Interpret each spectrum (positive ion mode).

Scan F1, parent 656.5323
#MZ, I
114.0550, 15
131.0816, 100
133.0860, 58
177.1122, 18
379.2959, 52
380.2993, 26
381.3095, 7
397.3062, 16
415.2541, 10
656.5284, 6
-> Tentative composition C37H71N2O7+. The selected precursor is its M+1 isotope peak. Confidence 0.58. Retention time: 493 s.

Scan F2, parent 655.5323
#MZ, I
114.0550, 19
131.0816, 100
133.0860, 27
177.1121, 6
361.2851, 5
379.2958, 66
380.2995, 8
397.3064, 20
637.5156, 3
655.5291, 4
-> Low-mass fragments fit 133.0860 C6H13O3+, 131.0816 C5H11N2O2+, 114.0550 C5H8NO2+. Retention time: 492 s.

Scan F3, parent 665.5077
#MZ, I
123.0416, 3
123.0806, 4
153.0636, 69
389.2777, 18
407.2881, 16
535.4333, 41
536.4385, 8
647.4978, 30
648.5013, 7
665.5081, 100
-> Likely formula C36H70N2O7 ([M+Na]+, ion C36H70N2NaO7+). Another ion of the same compound would help confirm this. Confidence 0.82. Retention time: 496 s.
Peak assignments: 665.5081 C36H70N2NaO7+ precursor; 647.4978 C36H68N2NaO6+ (loss of H2O); 407.2881 C21H40N2NaO4+; 389.2777 C21H38N2NaO3+; 153.0636 C5H10N2NaO2+; 123.0806 C8H11O+; 123.0416 C5H8NaO2+

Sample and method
Sample origin: Pedobacter sp. CF074
Mass spectrometer: Q Exactive
Medium: R2A
Strain: Pedobacter sp. CF074
Method: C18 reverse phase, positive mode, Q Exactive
Material: culture supernatant
Extract: methanol-water (1:1)
Data set: Populus trees 153 microbial isolates
MassIVE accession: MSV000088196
